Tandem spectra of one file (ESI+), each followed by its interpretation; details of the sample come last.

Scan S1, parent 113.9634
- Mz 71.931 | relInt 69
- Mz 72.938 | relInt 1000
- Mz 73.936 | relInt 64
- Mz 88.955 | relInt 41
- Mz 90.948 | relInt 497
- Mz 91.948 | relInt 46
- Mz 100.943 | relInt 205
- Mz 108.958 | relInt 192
Likely inorganic or metal-containing ion. Estimated probability 0.80. tR 737 s.

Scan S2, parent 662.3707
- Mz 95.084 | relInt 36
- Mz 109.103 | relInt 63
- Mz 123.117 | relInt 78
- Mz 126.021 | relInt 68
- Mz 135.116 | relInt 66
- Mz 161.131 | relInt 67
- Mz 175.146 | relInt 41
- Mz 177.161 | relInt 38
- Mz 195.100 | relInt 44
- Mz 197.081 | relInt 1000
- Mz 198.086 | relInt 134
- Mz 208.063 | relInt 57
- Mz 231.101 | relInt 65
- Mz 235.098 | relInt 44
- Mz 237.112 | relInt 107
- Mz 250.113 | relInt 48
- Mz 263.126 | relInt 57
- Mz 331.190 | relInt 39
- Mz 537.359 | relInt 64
Tentative composition C36H56NO8S+. A better scan would help confirm this. Estimated probability 0.69. tR 452 s.
Peaks: 237.112: C13H17O4+; 231.101: C14H15O3+; 208.063: C7H14NO4S+; 197.081: C10H13O4+; 135.116: C10H15+; 126.021: C2H8NO3S+; 123.117: C9H15+

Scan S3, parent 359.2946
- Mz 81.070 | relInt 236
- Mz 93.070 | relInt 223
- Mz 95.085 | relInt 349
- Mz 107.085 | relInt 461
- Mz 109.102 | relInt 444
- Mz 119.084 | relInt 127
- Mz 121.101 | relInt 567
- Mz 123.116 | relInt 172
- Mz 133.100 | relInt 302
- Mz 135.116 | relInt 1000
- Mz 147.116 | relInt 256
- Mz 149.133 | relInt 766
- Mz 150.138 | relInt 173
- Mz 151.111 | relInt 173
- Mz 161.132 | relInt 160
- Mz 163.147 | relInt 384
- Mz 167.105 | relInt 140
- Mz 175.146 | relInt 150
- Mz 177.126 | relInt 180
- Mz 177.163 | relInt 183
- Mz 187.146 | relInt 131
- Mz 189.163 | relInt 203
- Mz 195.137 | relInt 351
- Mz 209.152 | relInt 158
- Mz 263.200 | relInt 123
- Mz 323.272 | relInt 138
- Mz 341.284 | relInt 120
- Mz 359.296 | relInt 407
Tentatively Lithocholic acid, CC(CCC(=O)O)C1CCC2C3CCC4CC(O)CCC4(C)C3CCC12C (C24H40O3, [M+H-H2O]+). Estimated probability 0.60. tR 416 s.
Peaks: 359.296: precursor; 341.284: C24H37O+; 323.272: C24H35+; 263.200: C17H27O2+; 195.137: C12H19O2+; 189.163: C14H21+; 177.163: C13H21+; 177.126: C12H17O+; 163.147: C12H19+; 161.132: C12H17+; 151.111: C10H15O+; 149.133: C11H17+; 147.116: C11H15+; 135.116: C10H15+; 133.100: C10H13+; 123.116: C9H15+; 121.101: C9H13+; 107.085: C8H11+; 95.085: C7H11+; 93.070: C7H9+; 81.070: C6H9+
Ranked candidates for C24H40O3 [M+H-H2O]+: Lithocholic acid, CC(CCC(=O)O)C1CCC2C3CCC4CC(O)CCC4(C)C3CCC12C, p=0.60; CC(CCC(=O)O)C1CCC2C3CCC4CCCC(O)C4(C)C3CCC12C, p=0.04; 7alpha-Hydroxy-5beta-cholan-24-oic Acid, CC(CCC(=O)O)C1CCC2C3C(O)CC4CCCCC4(C)C3CCC12C, p=0.03; not listed, p=0.33

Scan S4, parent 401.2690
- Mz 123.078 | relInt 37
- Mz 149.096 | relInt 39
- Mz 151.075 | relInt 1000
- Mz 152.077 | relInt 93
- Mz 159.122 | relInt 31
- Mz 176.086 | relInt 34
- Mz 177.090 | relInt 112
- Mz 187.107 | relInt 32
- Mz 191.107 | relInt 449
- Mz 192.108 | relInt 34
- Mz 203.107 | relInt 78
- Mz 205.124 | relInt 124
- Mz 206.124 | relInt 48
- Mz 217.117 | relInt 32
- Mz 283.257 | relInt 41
Tentatively 11'-carboxy-gamma-tocotrienol, CC(=CCCC1(C)CCc2cc(O)c(C)c(C)c2O1)CCC=C(C)CCC(=O)O (C25H36O4, [M+H]+). Estimated probability 0.53. tR 426 s.
Peaks: 191.107: C12H15O2+; 177.090: C11H13O2+; 151.075: C9H11O2+
Ranked candidates for C25H36O4 [M+H]+: 11'-carboxy-gamma-tocotrienol, CC(=CCCC1(C)CCc2cc(O)c(C)c(C)c2O1)CCC=C(C)CCC(=O)O, p=0.53; not listed, p=0.47

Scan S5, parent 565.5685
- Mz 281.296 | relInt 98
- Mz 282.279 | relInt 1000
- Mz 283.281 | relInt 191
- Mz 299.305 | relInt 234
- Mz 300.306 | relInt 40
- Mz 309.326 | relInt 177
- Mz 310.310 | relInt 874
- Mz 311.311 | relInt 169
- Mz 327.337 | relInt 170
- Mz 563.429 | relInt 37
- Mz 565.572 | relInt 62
[M+H]+ of C36H72N2O2; probably N-[2-(hexadecanoylamino)ethyl]octadecanamide, CCCCCCCCCCCCCCCCCC(=O)NCCNC(=O)CCCCCCCCCCCCCCC or a near isomer. Estimated probability 0.73. tR 570 s.
Peaks: 565.572: precursor; 327.337: C20H43N2O+; 310.310: C20H40NO+; 309.326: C20H41N2+; 299.305: C18H39N2O+; 282.279: C18H36NO+
Ranked candidates for C36H72N2O2 [M+H]+: N-[2-(hexadecanoylamino)ethyl]octadecanamide, CCCCCCCCCCCCCCCCCC(=O)NCCNC(=O)CCCCCCCCCCCCCCC, p=0.73; not listed, p=0.27

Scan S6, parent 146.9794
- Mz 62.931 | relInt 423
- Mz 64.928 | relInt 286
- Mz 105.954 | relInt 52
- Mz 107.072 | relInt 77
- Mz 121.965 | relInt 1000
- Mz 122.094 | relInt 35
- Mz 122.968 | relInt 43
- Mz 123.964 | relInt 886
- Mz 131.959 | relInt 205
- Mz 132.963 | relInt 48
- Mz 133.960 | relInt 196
Likely inorganic or metal-containing ion. Estimated probability 0.80. tR 728 s.

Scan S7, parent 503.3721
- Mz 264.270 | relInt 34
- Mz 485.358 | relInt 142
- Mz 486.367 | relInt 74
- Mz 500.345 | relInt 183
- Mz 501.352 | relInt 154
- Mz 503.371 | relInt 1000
Tentative composition C29H52NaO5+. tR 373 s.

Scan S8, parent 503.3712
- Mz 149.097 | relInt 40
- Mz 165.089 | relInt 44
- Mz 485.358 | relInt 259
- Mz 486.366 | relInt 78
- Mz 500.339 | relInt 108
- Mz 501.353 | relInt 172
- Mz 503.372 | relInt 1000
Tentative composition C29H52NaO5+. Estimated probability 0.69. tR 374 s.
Peaks: 503.372: precursor; 486.366: C29H51NaO4+•; 485.358: C29H50NaO4+; 165.089: C8H14NaO2+
Ranked candidates for C29H52O5 [M+Na]+: CC(C)C(CCO)CCC(C)C1CC(O)C2C1(C)CCC1C3(C)CCC(O)CC3C(O)CC12O, p=0.14; not listed, p=0.86

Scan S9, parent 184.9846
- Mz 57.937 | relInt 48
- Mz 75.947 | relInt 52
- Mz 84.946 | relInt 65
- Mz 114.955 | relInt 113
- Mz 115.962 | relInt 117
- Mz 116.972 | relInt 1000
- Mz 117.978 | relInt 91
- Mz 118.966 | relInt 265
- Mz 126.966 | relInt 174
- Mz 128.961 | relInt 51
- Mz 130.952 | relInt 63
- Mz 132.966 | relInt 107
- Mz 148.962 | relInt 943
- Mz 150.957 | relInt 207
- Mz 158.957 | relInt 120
Likely inorganic or metal-containing ion. Estimated probability 0.80. tR 660 s.

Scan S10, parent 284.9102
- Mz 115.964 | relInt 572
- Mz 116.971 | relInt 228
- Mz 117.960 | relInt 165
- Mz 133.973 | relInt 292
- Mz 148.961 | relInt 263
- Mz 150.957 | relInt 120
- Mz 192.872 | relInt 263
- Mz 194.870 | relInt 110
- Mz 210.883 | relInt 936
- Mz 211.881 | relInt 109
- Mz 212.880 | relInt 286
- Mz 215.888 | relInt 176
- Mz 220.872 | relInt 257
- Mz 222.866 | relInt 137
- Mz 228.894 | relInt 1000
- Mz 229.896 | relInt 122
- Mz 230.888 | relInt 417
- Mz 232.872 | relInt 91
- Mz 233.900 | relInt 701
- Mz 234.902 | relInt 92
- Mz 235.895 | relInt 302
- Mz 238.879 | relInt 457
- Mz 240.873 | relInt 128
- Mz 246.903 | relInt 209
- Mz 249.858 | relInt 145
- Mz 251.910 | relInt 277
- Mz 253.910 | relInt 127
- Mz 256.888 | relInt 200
Likely inorganic or metal-containing ion. Estimated probability 0.80. tR 630 s.

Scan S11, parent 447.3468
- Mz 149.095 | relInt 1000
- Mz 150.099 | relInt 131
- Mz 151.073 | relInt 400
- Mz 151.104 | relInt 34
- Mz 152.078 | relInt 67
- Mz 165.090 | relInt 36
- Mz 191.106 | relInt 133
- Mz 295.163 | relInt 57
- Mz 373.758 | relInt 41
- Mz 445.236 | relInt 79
C28H47O4+; most likely C28H46O4 as [M+H]+. No structure assigned. A better scan would help confirm this. Estimated probability 0.75. tR 425 s.
Peaks: 191.106: C12H15O2+; 149.095: C10H13O+
Ranked candidates for C28H46O4 [M+H]+: 13'-Carboxy-gamma-tocopherol, Cc1c(O)cc2c(c1C)OC(C)(CCCC(C)CCCC(C)CCCC(C)C(=O)O)CC2, p=0.33; COc1cc(C)c2c(c1)CCC(C)(CCCC(C)CCCC(C)CCCC(C)C(=O)O)O2, p=0.03; not listed, p=0.64

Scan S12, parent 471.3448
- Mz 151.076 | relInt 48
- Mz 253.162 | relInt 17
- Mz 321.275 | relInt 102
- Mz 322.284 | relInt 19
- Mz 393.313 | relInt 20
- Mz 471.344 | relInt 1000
Tentative composition C28H48NaO4+. Estimated probability 0.82. tR 464 s.
Peaks: 471.344: precursor; 321.275: C19H38NaO2+

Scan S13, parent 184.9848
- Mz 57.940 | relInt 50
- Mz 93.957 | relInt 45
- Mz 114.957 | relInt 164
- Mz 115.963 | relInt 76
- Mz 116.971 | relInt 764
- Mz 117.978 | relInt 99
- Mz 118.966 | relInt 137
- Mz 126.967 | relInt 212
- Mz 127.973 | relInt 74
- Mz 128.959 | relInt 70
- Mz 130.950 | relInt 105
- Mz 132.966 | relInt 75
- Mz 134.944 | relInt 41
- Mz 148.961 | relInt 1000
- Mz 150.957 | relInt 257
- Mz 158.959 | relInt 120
Likely inorganic or metal-containing ion. Estimated probability 0.80. tR 658 s.

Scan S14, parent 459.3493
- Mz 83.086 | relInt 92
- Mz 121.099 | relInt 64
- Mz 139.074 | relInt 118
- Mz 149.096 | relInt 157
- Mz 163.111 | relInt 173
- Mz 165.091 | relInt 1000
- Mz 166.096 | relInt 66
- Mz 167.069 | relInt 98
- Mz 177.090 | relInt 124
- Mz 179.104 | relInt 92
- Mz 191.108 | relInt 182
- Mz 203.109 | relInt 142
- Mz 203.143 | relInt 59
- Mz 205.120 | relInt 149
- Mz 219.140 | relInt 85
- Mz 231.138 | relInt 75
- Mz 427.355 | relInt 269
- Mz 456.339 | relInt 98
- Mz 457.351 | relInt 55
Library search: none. No formula scored well. Fragments with one fitting formula: 165.091 C10H13O2+, 149.096 C10H13O+. tR 496 s.

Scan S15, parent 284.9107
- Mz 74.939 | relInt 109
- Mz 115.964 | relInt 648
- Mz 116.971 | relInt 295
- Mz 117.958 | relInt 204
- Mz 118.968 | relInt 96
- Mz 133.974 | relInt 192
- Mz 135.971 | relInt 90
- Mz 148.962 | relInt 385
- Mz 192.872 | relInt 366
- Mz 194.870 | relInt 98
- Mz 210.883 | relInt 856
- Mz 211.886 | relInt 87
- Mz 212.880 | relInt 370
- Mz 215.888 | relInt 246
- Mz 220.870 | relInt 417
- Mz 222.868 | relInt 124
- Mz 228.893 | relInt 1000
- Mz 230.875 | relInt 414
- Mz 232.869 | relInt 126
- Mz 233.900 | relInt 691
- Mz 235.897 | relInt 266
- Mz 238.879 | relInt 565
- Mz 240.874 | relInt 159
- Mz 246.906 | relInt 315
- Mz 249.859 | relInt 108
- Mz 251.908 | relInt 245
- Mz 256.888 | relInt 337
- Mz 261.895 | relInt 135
Likely inorganic or metal-containing ion. Estimated probability 0.80. tR 662 s.

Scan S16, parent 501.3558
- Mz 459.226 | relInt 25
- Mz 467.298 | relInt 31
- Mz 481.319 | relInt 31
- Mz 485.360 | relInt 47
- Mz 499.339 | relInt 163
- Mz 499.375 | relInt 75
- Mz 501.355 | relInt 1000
Tentative composition C29H50NaO5+. tR 407 s.

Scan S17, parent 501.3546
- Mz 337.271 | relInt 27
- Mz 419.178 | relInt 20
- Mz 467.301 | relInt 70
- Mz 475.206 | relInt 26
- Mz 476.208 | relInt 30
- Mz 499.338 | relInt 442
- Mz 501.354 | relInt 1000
Tentative composition C29H50NaO5+. A better scan would help confirm this. tR 401 s.

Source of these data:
Organism: Mus musculus
Instrument: impact
Study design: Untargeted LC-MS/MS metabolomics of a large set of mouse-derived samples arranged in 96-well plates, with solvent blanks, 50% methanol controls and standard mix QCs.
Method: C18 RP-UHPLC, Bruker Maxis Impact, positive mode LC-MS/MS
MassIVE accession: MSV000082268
